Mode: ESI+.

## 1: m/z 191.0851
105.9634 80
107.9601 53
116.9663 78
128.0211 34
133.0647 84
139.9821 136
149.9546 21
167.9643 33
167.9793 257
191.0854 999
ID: Ion formula probably C15H11+. May be an in-source fragment. Retention 228 s.

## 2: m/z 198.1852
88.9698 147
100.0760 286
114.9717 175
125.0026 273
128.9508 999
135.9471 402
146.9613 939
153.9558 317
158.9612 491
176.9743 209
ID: Ion formula probably C12H24NO+. This scan alone may not settle the call. Much of the strong signal is not assigned to this ion. Retention 225 s.

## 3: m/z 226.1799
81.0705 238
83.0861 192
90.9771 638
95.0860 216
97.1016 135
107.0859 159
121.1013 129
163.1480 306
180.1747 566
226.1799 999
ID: Composition C13H24NO2+; not identified further. Retention 224 s.
Possible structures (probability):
13-amino-13-oxotridecanoic acid, NC(=O)CCCCCCCCCCCC(=O)O as [M+H-H2O]+ (in silico) 9%
azacyclotetradecane-2,14-dione, O=C1CCCCCCCCCCCC(=O)N1 as [M+H]+ 3%
12-(methylamino)-12-oxododecanoic acid, CNC(=O)CCCCCCCCCCC(=O)O as [M+H-H2O]+ 3%
not listed 85%
Fragment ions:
81.0705 = C6H9+
83.0861 = C6H11+
95.0860 = C7H11+
97.1016 = C7H13+
107.0859 = C8H11+
121.1013 = C9H13+
163.1480 = C12H19+ (loss of CH5NO2)
180.1747 = C12H22N+ (loss of CH2O2)
226.1799 = C13H24NO2+ precursor

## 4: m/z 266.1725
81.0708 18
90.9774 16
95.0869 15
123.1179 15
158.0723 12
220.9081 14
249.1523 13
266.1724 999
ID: Composition C13H25NNaO3+; not identified further. This ion alone may not settle the call. Retention 225 s.

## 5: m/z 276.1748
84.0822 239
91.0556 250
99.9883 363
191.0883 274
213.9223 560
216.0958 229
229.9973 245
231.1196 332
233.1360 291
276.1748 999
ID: Ion formula probably C20H22N+. This ion alone may not settle the call. Much of the strong signal is not assigned to this ion. Retention 224 s.

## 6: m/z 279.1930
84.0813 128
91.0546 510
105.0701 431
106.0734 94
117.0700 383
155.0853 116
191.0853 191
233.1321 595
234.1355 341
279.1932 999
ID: Ion formula probably C20H24N+. The selected precursor is its M+1 isotope peak. Retention 227 s.

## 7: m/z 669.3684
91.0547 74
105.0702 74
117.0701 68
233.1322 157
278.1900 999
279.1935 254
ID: Composition C42H50N2NaO4+; not identified further. Retention 228 s.

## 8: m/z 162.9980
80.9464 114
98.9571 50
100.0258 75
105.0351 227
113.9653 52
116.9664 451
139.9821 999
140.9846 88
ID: Likely inorganic or metal-containing ion. Retention 224 s.

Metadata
Organism or sample type: Homo sapiens
MS platform: Q Exactive
Preparation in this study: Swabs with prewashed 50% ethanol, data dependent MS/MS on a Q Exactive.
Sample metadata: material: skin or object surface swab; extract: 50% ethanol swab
Data set: MS Group 4 Person 4.1 through 4.4
